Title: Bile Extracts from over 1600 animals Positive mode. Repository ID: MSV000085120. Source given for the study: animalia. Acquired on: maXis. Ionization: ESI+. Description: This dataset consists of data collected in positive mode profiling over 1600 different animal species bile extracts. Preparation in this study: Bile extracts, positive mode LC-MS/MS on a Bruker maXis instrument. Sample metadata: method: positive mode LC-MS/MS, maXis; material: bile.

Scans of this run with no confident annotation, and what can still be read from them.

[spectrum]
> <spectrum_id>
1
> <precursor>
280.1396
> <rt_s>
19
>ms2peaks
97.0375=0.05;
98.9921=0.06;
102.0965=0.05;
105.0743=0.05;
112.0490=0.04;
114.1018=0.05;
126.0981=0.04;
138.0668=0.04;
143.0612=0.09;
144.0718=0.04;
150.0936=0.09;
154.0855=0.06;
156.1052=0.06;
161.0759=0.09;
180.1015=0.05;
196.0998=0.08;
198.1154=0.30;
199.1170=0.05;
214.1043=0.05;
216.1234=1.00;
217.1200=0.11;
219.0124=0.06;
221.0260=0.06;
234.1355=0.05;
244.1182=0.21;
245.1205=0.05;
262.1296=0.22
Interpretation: C11H22NO7+; most likely C11H21NO7 as [M+H]+. No structure assigned. A better scan would help confirm this. Confidence 0.73.
Peaks: 262.1296 C11H20NO6+ (loss of H2O); 244.1182 C11H18NO5+ (loss of 2 H2O); 234.1355 C10H20NO5+ (loss of CH2O2); 216.1234 C10H18NO4+ (loss of CH2O2 + H2O); 180.1015 C10H14NO2+; 154.0855 C8H12NO2+
Possible structures for C11H21NO7 [M+H]+ (probability): CC(C)C(NCC(=O)C(O)C(O)C(O)CO)C(=O)O, p=0.30; N-(1-Deoxy-1-fructosyl)valine, CC(C)C(NCC1(O)OC(CO)C(O)C1O)C(=O)O, p=0.09; N-(1-deoxy-fructopyranos-1-yl)-valine betaine, CC(C)C(NCC1(O)OCC(O)C(O)C1O)C(=O)O, p=0.07; not listed, p=0.54

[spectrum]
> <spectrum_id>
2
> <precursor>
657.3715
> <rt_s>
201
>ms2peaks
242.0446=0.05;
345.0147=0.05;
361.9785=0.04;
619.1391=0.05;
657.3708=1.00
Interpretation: The ion is C28H58NaO15+. This ion alone may not settle the call.

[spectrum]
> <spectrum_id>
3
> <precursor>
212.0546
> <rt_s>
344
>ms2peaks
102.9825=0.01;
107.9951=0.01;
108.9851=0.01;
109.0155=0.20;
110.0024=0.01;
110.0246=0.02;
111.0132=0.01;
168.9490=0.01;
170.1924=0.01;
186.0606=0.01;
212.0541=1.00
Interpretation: Candidate ion formulas, none certain: C9H10NO5+ (score 0.84, explains 43%). The first would be C9H9NO5 as [M+H]+.

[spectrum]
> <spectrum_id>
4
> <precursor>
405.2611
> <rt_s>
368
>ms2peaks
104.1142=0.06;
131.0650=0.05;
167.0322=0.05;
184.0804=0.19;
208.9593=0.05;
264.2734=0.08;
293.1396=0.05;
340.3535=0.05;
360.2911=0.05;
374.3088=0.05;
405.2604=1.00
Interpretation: The ion is C22H38NaO5+. This ion alone may not settle the call.

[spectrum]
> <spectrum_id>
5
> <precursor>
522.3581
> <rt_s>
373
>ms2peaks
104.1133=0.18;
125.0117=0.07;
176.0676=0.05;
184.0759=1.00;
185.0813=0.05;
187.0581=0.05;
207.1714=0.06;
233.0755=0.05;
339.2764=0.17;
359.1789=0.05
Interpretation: The ion is C26H53NO7P+. Likely class: Glycerophospholipids. A better scan would help confirm this. Confidence 0.97.
Peaks: 184.0759 C12H10NO+

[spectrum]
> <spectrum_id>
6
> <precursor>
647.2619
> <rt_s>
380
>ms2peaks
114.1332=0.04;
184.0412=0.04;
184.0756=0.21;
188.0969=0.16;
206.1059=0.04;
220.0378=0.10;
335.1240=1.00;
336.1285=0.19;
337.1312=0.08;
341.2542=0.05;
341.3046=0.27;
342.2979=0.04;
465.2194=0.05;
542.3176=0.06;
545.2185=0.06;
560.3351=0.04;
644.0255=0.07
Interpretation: Best ion formula, uncertain: C38H40NaO8+. Confidence 0.80.

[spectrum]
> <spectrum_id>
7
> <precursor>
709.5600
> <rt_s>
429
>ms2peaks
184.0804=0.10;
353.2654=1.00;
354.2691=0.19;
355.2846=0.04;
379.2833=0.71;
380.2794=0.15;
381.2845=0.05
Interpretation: Best ion formula, uncertain: C42H77O8+. This ion alone may not settle the call. Confidence 0.61.
Peaks: 379.2833 C23H39O4+; 355.2846 C21H39O4+; 353.2654 C21H37O4+

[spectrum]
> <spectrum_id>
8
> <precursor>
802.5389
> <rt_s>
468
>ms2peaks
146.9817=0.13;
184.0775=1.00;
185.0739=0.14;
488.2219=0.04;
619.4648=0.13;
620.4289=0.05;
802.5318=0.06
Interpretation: Best ion formula, uncertain: C46H77NO8P+.

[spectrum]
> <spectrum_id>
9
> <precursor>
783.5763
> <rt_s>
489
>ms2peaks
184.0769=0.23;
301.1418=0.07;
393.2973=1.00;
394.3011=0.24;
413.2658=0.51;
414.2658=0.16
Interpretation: Tentatively the lipid PC 36:4 (C44H80NO8P, [M+H]+). The selected precursor is its M+1 isotope peak. Confidence 0.62.
